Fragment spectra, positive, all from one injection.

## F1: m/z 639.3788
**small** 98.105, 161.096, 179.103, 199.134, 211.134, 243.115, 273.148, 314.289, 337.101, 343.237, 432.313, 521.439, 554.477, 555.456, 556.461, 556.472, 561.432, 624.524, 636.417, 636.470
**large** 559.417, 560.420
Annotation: Ion formula probably C29H60NaO11S+. This scan alone may not settle the call. It comes off at 8.3 min.
Annotated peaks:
  m/z 559.417 C29H60NaO8+ (loss of SO3)
  m/z 211.134 C12H19O3+
  m/z 199.134 C11H19O3+
  m/z 161.096 C11H13O+

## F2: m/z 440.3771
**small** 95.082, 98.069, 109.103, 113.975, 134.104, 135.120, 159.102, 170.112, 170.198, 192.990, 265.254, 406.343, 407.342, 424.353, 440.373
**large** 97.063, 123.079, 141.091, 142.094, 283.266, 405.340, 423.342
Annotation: Ion formula probably C26H50NO4+. This scan alone may not settle the call. It comes off at 8.4 min.
Annotated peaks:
  m/z 440.373 C26H50NO4+ precursor
  m/z 423.342 C26H47O4+ (loss of NH3)
  m/z 265.254 C18H33O+
  m/z 159.102 C8H15O3+
  m/z 141.091 C8H13O2+
  m/z 123.079 C8H11O+
  m/z 97.063 C6H9O+

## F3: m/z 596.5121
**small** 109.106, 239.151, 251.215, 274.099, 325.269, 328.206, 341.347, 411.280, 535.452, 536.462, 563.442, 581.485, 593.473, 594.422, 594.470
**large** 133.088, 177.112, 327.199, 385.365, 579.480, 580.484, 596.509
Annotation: C32H70NO8+; most likely C32H66O8 as [M+NH4]+. No structure assigned. This scan alone may not settle the call. It comes off at 8.6 min.
Annotated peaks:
  m/z 596.509 C32H70NO8+ precursor
  m/z 579.480 C32H67O8+ (loss of NH3)
  m/z 535.452 C30H63O7+ (loss of C2H7NO)
  m/z 327.199 C14H31O8+
  m/z 325.269 C20H37O3+
Candidates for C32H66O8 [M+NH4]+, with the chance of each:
  CCCCCCCCCCCCCCCCCCOCCOCCOCCOCCOCCOCCOCCO, p=42%
  something else, p=58%

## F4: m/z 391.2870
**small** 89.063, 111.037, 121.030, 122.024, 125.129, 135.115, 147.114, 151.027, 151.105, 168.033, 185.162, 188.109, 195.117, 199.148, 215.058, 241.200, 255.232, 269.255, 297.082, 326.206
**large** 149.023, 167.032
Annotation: C24H39O4+; most likely C24H38O4 as [M+H]+. No structure assigned. It comes off at 8.5 min.
Annotated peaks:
  m/z 255.232 C16H31O2+
  m/z 199.148 C15H19+
  m/z 195.117 C15H15+
  m/z 167.032 C8H7O4+
  m/z 149.023 C8H5O3+
  m/z 135.115 C10H15+

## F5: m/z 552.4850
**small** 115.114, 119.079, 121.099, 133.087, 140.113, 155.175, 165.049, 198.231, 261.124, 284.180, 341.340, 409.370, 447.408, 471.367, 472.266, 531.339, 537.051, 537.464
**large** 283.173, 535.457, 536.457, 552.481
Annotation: C30H66NO7+; most likely C30H62O7 as [M+NH4]+. No structure assigned. This scan alone may not settle the call. It comes off at 8.6 min.
Annotated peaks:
  m/z 552.481 C30H66NO7+ precursor
  m/z 535.457 C30H63O7+ (loss of NH3)
  m/z 283.173 C12H27O7+
  m/z 121.099 C9H13+
Candidates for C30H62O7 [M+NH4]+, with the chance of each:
  CCCCCCCCCCCCCCCCCCOCCOCCOCCOCCOCCOCCO, p=39%
  something else, p=61%

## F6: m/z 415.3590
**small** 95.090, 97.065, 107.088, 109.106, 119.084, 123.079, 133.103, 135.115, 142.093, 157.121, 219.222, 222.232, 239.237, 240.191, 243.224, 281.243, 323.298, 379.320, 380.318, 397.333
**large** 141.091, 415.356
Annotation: Ion formula probably C28H47O2+. This scan alone may not settle the call. It comes off at 8.4 min.
Annotated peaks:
  m/z 415.356 C28H47O2+ precursor
  m/z 281.243 C18H33O2+
  m/z 239.237 C16H31O+
  m/z 157.121 C9H17O2+
  m/z 141.091 C8H13O2+
  m/z 135.115 C10H15+
  m/z 123.079 C8H11O+
  m/z 119.084 C9H11+
  m/z 97.065 C6H9O+
Candidates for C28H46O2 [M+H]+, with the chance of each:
  CCC(C)CCCC(C)C1CCC2C3C(O)C=C4CC(=O)CCC4(C)C3CCC12C, p=10%
  something else, p=90%

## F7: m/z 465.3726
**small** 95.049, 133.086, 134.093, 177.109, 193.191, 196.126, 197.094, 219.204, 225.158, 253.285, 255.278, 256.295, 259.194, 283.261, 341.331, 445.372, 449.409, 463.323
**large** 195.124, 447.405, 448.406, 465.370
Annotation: Ion formula probably C30H50NaO2+. This ion alone may not settle the call. It comes off at 8.6 min.

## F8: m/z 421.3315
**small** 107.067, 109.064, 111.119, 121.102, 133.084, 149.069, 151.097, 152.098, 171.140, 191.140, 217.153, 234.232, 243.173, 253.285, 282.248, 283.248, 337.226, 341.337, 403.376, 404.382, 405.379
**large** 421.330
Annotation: Ion formula probably C24H46NaO4+. This ion alone may not settle the call. It comes off at 8.7 min.

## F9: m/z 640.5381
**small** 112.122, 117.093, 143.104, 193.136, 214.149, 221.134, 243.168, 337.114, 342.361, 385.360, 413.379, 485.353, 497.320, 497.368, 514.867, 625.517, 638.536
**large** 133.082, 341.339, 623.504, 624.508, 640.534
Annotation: Ion formula probably C34H74NO9+. This scan alone may not settle the call. It comes off at 8.6 min.

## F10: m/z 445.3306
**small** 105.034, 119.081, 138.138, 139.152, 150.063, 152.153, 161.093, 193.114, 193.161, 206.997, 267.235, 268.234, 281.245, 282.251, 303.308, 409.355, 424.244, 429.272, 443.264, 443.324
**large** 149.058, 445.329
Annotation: Ion formula probably C28H45O4+. It comes off at 8.4 min.

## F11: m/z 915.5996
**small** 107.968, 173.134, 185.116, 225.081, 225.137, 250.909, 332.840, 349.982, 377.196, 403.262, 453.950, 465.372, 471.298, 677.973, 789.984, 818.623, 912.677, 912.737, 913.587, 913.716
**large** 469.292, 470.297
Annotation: Ion formula probably C54H84NaO10+. This ion alone may not settle the call. It comes off at 8.4 min.

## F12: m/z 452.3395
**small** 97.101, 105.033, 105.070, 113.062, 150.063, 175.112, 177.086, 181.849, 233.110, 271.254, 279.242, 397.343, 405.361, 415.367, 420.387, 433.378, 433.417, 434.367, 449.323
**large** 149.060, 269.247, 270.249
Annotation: C26H46NO5+; most likely C26H42O5 as [M+NH4]+. No structure assigned. It comes off at 8.6 min.
Annotated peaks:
  m/z 269.247 C17H33O2+
  m/z 149.060 C9H9O2+
  m/z 105.033 C7H5O+
Candidates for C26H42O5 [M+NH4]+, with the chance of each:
  CCCCCCCCCCCCCCC(=O)OCCOCCOC(=O)c1ccccc1 (in silico), p=8%
  CCCCCCCCCCCCCC(=O)OCC(C)OCCOC(=O)c1ccccc1 (in silico), p=3%
  something else, p=89%

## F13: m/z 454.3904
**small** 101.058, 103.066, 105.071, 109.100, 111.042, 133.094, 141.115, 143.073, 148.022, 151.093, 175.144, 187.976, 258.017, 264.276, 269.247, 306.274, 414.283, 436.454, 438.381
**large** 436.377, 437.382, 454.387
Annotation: Ion formula probably C27H52NO4+. It comes off at 8.6 min.
Annotated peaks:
  m/z 454.387 C27H52NO4+ precursor
  m/z 436.377 C27H50NO3+ (loss of H2O)
  m/z 306.274 C20H36NO+
  m/z 269.247 C17H33O2+
  m/z 111.042 C6H7O2+
  m/z 109.100 C8H13+
  m/z 101.058 C5H9O2+

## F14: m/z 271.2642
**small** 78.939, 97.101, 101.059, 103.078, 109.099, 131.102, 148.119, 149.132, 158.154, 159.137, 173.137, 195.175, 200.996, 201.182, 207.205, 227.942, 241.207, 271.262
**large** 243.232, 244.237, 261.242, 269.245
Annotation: C17H35O2+; most likely C17H34O2 as [M+H]+. No structure assigned. Likely class: Fatty Acyls. It comes off at 8.5 min.
Annotated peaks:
  m/z 271.262 C17H35O2+ precursor
  m/z 243.232 C15H31O2+ (loss of C2H4)
  m/z 201.182 C12H25O2+ (loss of C5H10)
  m/z 159.137 C9H19O2+
  m/z 149.132 C11H17+
  m/z 109.099 C8H13+
  m/z 101.059 C5H9O2+
  m/z 97.101 C7H13+
Candidates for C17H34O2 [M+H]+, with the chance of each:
  Ethyl pentadecanoate, CCCCCCCCCCCCCCC(=O)OCC, p=38%
  something else, p=62%

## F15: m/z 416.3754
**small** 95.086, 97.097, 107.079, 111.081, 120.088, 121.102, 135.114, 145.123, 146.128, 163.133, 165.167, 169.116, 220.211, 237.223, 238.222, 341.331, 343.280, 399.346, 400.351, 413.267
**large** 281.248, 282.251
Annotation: C24H50NO4+; most likely C24H46O4 as [M+NH4]+. No structure assigned. Some main peaks are unassigned, so the spectrum may be mixed. It comes off at 8.7 min.

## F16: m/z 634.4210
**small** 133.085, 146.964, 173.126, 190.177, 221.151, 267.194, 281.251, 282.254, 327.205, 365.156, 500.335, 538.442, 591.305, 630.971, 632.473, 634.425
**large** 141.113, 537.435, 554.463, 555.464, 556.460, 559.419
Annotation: Ion formula probably C29H64NO11S+. This scan alone may not settle the call. It comes off at 8.3 min.

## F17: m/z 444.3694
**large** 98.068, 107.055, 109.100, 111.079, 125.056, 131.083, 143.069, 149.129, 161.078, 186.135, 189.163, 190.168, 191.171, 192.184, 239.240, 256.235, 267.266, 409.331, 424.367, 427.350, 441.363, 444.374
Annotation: The ion is C25H50NO5+. This scan alone may not settle the call. It comes off at 8.3 min.

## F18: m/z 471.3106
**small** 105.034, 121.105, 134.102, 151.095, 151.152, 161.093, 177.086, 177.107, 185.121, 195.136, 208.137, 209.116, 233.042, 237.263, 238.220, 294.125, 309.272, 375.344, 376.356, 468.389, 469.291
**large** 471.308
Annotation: Ion formula probably C27H44NaO5+. This ion alone may not settle the call. It comes off at 8.7 min.

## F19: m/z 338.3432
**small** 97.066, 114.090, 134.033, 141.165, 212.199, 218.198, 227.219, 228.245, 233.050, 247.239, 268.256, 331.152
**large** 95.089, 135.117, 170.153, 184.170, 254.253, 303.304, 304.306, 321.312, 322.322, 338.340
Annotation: Ion formula probably C22H44NO+. It comes off at 8.4 min.

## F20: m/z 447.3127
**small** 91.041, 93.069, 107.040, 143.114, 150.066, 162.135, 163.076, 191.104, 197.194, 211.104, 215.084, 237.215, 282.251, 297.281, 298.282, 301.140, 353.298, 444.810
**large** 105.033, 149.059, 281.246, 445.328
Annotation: C27H43O5+; most likely C27H42O5 as [M+H]+. No structure assigned. This scan alone may not settle the call. It comes off at 8.5 min.
Annotated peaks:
  m/z 281.246 C18H33O2+
  m/z 215.084 C17H11+
  m/z 191.104 C12H15O2+
  m/z 163.076 C10H11O2+
  m/z 149.059 C9H9O2+
  m/z 105.033 C7H5O+
  m/z 93.069 C7H9+
Candidates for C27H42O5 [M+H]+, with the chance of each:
  CCCCCCC=CCCCCCCCC(=O)OCCOCCOC(=O)c1ccccc1 (in silico), p=15%
  something else, p=85%

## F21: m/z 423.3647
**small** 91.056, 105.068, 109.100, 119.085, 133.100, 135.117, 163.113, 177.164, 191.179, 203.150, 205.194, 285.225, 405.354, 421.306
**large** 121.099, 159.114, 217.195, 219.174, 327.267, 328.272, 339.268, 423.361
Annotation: Ion formula probably C30H47O+. This scan alone may not settle the call. It comes off at 8.5 min.
Annotated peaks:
  m/z 423.361 C30H47O+ precursor
  m/z 405.354 C30H45+ (loss of H2O)
  m/z 339.268 C24H35O+ (loss of C6H12)
  m/z 327.267 C23H35O+ (loss of C7H12)
  m/z 219.174 C15H23O+
  m/z 217.195 C16H25+
  m/z 205.194 C15H25+
  m/z 191.179 C14H23+
  m/z 177.164 C13H21+
  m/z 159.114 C12H15+
  m/z 135.117 C10H15+
  m/z 133.100 C10H13+
  m/z 121.099 C9H13+
  m/z 119.085 C9H11+
  m/z 109.100 C8H13+
  m/z 105.068 C8H9+

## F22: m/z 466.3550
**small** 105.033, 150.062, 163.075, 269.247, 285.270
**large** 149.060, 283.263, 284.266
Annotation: Likely 2-(2-hexadecanoyloxyethoxy)ethyl benzoate, CCCCCCCCCCCCCCCC(=O)OCCOCCOC(=O)c1ccccc1 or a close isomer (C27H44O5, [M+NH4]+). It comes off at 8.8 min.
Annotated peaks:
  m/z 283.263 C18H35O2+
  m/z 269.247 C17H33O2+
  m/z 163.075 C10H11O2+
  m/z 149.060 C9H9O2+
  m/z 105.033 C7H5O+
Candidates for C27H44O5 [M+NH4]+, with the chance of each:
  2-(2-hexadecanoyloxyethoxy)ethyl benzoate, CCCCCCCCCCCCCCCC(=O)OCCOCCOC(=O)c1ccccc1, p=77%
  something else, p=23%

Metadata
Organism or sample type: Homo sapiens
Mass spectrometer: maXis
Material: skin swab
Title: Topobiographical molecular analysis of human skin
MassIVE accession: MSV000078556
